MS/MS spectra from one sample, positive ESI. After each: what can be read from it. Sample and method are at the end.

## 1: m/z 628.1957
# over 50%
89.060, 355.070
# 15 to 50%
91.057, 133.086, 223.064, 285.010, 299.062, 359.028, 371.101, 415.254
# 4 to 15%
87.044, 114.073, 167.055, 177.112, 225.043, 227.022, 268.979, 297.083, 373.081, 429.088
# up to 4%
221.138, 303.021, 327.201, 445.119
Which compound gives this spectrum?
Likely siloxane background ion. Retention time: 698 s.

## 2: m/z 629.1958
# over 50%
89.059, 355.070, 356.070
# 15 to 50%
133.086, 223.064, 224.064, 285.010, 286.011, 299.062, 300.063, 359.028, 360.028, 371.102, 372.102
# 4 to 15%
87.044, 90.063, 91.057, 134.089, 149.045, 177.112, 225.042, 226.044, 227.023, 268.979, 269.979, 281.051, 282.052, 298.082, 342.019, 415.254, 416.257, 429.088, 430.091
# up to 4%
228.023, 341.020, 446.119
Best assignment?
By mass alone: 149.045 C5H9O5+, 89.059 C4H9O2+. Often a marker: 89.059 (polyethylene glycol unit); isomers are possible. Retention time: 698 s.

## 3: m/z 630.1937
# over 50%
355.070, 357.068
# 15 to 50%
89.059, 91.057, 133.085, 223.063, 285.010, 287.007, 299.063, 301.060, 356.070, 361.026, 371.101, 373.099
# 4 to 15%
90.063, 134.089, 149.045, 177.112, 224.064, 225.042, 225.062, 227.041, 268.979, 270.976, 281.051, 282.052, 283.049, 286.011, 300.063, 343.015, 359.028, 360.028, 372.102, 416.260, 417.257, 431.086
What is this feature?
By mass alone: 149.045 C5H9O5+, 89.059 C4H9O2+. Often a marker: 89.059 (polyethylene glycol unit); isomers are possible. Retention time: 698 s.

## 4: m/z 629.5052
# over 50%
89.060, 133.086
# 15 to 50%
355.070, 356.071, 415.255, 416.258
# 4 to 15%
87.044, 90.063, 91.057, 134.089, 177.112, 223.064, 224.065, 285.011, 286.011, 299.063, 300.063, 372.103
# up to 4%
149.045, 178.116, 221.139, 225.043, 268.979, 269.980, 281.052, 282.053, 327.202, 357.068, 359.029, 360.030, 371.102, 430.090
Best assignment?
Tentatively CCCCCCCCCCCCCCOCCOCCOCCOCCOCCOCCOCCOCCOCCO or a related isomer (C32H66O10, [M+NH4]+). What was isolated is the M+1 isotope of that ion. Retention time: 699 s.

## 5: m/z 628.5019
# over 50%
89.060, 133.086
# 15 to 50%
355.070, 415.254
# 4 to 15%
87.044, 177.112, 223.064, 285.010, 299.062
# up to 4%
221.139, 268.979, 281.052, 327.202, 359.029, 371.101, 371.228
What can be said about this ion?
Tentatively CCCCCCCCCCCCCCOCCOCCOCCOCCOCCOCCOCCOCCOCCO or a related isomer (C32H66O10, [M+NH4]+). Retention time: 699 s.
Peak assignments: m/z 415.254 C18H39O10+; m/z 89.060 C4H9O2+; m/z 87.044 C4H7O2+
Ranked candidates for C32H66O10 [M+NH4]+: CCCCCCCCCCCCCCOCCOCCOCCOCCOCCOCCOCCOCCOCCO (0.64); not listed (0.36)

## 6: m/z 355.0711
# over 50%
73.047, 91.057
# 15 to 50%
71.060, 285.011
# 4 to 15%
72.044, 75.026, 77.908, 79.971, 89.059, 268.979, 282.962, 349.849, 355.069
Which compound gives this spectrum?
Likely siloxane background ion. Retention time: 699 s.

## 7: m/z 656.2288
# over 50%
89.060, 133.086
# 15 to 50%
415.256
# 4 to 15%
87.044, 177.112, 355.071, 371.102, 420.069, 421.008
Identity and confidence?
Likely siloxane background ion. A better scan would help confirm this. Retention time: 699 s.

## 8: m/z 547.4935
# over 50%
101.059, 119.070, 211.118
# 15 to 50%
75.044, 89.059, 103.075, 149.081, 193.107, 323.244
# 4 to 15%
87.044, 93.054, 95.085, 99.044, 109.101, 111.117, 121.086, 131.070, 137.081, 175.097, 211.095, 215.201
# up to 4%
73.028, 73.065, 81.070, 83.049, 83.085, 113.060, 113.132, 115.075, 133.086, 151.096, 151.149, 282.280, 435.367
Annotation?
Tentative composition C32H67O6+. Another ion of the same compound would help confirm this. Retention time: 699 s.
Peak assignments: m/z 323.244 C16H35O6+; m/z 215.201 C13H27O2+; m/z 211.118 C8H19O6+; m/z 193.107 C8H17O5+; m/z 175.097 C8H15O4+; m/z 149.081 C6H13O4+; m/z 137.081 C5H13O4+; m/z 131.070 C6H11O3+; m/z 121.086 C5H13O3+; m/z 119.070 C5H11O3+; m/z 111.117 C8H15+; m/z 109.101 C8H13+; m/z 103.075 C5H11O2+; m/z 101.059 C5H9O2+; m/z 99.044 C5H7O2+; m/z 95.085 C7H11+; m/z 93.054 C3H9O3+; m/z 87.044 C4H7O2+; m/z 75.044 C3H7O2+

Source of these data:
Mass spectrometer: Orbitrap ID-X
Study design: Lasso peptide biosynthetic gene clusters were expressed in heterologous hosts (Burkholderia, Escherichia coli, Streptomyces coelicolor). Cultures were grown in different media and extracted with several methods, with empty-vector strains as controls.
Method: Orbitrap ID-X LC-MS/MS
Run type: blank
Project: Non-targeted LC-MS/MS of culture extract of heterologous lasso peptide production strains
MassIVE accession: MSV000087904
